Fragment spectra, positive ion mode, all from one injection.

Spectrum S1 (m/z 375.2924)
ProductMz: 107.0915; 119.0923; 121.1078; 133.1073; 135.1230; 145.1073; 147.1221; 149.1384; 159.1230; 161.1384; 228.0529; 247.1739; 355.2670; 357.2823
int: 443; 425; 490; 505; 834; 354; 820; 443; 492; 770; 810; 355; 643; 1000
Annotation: The ion is C24H39O3+. Much of the strong signal is not assigned to this ion. RT = 5.6 min

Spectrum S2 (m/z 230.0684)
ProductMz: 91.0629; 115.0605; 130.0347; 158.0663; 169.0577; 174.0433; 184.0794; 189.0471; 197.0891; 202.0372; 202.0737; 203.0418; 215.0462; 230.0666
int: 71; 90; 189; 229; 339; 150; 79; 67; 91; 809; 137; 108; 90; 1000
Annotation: Ranked ion formulas (unconfirmed): C10H16NOS2+, score 0.14; C9H12NO6+, score 0.13. Neutral losses: CO to 202.0737, C2H4 to 202.0372. RT = 5.6 min

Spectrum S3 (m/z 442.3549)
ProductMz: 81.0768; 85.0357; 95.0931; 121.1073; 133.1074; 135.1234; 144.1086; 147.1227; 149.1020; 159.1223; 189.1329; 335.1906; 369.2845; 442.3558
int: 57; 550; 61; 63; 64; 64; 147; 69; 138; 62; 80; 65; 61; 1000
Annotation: Tentative composition C25H48NO5+. A better scan would help confirm this. RT = 5.7 min

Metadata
Sample origin: Mus musculus
MS platform: impact
This injection: health: Chagas disease (infected); time: day 24 post-infection; treatment: Trypanosoma cruzi infection (CL+Luc); material: feces; method: LC-MS C18 positive ESI, maXis Impact; latitude and longitude as deposited: 32.84 N, 117.26 W; infection phase: post; extract: 50% methanol
Tags: Chagas, fecal, Trypanosoma cruzi
